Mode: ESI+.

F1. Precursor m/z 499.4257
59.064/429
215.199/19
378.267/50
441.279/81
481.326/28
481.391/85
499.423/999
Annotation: Ion formula C32H55N2O2+; adduct and structure open. This ion alone may not settle the call. tR 258 s.

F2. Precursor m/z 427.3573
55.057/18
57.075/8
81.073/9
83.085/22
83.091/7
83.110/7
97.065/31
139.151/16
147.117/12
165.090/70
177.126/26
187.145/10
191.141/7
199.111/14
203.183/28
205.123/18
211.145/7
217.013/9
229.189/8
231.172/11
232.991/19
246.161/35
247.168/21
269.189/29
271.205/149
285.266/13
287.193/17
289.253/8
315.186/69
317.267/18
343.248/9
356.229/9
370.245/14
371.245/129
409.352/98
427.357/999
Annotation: Ion formula C29H47O2+; adduct and structure open. tR 251 s.

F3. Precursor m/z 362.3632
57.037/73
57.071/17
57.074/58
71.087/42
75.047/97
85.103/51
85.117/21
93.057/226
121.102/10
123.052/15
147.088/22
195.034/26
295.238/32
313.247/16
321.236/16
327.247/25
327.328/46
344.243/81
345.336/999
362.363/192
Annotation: Mass differences fit NH3 to 345.336. Tentatively the lipid MG O-18:0 (C21H44O3, [M+NH4]+). (p = 0.51). tR 259 s.

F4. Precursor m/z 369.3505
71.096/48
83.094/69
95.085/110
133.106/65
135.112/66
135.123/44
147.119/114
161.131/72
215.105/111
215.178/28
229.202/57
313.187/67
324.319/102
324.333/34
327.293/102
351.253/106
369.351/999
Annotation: Best ion formula, uncertain: C27H45+. This spectrum alone may not be enough to confirm it. tR 249 s.

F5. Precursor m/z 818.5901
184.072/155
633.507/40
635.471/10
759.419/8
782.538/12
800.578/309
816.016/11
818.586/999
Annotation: Mass differences fit H2O to 800.578. Likely formula C44H84NO10P ([M+H]+, ion C44H85NO10P+). Likely class: Glycerophospholipids. A better scan would help confirm this. (p = 0.74). tR 251 s.

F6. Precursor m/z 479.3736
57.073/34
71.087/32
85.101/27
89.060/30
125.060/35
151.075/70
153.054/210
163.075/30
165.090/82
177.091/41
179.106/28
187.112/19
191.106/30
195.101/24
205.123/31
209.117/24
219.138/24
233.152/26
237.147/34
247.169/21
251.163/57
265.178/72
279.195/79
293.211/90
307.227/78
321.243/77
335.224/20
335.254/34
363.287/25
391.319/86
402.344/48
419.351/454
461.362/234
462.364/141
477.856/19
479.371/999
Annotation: Mass differences fit H2O to 461.362. Likely formula C29H50O5 ([M+H]+, ion C29H51O5+). (p = 0.83). tR 249 s.

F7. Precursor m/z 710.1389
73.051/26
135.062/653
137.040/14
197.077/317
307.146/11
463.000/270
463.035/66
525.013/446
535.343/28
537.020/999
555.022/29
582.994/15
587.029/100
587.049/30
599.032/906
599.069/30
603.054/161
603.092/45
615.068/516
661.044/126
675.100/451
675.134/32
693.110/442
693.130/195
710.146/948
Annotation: Mass differences fit NH3 to 693.110, H2O + NH3 to 675.100. No confident formula. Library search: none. tR 255 s.

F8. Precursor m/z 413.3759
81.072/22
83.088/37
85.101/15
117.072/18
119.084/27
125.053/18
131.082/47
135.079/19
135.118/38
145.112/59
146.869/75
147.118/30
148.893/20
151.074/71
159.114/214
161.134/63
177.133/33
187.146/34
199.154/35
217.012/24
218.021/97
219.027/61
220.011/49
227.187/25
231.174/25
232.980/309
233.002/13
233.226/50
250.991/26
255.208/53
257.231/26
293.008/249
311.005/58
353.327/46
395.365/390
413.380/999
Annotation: Mass differences fit H2O to 395.365. Low-mass fragments fit 161.134 C12H17+, 147.118 C11H15+, 135.118 C10H15+. No confident formula. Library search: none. tR 257 s.

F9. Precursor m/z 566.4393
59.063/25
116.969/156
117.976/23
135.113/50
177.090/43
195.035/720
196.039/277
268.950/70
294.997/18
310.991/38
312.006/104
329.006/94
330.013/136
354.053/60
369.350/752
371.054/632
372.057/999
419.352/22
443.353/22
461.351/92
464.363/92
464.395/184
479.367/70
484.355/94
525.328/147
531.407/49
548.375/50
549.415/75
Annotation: Best ion formula, uncertain: C33H60NO6+. A better scan would help confirm this. tR 250 s.

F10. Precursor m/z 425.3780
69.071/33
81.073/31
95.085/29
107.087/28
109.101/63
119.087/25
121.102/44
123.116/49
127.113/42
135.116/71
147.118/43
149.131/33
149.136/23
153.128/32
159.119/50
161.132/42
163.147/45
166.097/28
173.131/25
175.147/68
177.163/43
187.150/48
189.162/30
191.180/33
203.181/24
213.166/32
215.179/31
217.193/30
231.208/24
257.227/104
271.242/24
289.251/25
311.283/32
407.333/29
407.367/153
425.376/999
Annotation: Mass differences fit H2O to 407.367. Ion formula C30H49O+; adduct and structure open. tR 244 s.

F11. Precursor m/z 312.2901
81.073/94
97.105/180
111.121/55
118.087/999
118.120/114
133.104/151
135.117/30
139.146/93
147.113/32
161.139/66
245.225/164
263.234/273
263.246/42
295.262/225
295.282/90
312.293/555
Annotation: Ion formula C19H38NO2+; adduct and structure open. A better scan would help confirm this. (p = 0.97). tR 248 s.

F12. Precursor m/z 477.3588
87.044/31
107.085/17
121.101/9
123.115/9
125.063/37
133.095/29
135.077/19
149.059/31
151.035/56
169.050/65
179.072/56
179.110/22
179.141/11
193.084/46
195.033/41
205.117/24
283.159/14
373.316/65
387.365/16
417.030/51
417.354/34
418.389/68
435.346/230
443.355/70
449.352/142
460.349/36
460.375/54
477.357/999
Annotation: Low-mass fragments fit 107.085 C8H11+, 87.044 C4H7O2+. No confident formula. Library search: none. tR 254 s.

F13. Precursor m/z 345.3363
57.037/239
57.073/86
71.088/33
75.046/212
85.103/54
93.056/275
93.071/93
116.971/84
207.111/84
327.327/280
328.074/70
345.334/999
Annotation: Mass differences fit H2O to 327.327. Ion formula C21H45O3+; adduct and structure open. This ion alone may not settle the call. tR 256 s.

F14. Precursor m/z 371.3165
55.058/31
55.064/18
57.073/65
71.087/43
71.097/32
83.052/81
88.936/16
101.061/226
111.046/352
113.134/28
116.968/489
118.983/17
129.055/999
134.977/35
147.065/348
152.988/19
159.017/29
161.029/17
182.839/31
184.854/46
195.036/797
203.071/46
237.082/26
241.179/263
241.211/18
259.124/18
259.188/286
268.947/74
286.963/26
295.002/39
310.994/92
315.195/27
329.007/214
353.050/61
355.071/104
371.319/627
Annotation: [M+H]+ of C22H42O4, probably Di(2-ethylhexyl) adipate, CCCCC(CC)COC(=O)CCCCC(=O)OCC(CC)CCCC. tR 251 s.

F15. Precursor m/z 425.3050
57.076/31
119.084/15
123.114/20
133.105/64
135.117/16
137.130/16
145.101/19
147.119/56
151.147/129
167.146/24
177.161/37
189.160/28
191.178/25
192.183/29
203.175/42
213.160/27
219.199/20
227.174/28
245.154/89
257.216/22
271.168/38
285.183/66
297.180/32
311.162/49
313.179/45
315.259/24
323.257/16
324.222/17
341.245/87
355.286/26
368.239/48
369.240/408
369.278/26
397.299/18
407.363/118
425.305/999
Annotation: Best ion formula, uncertain: C28H41O3+. (p = 0.54). tR 254 s.

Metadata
Organism or sample type: Rattus norvegicus
Method: QTOF positive mode
Material: mammary gland fat pad
Dataset: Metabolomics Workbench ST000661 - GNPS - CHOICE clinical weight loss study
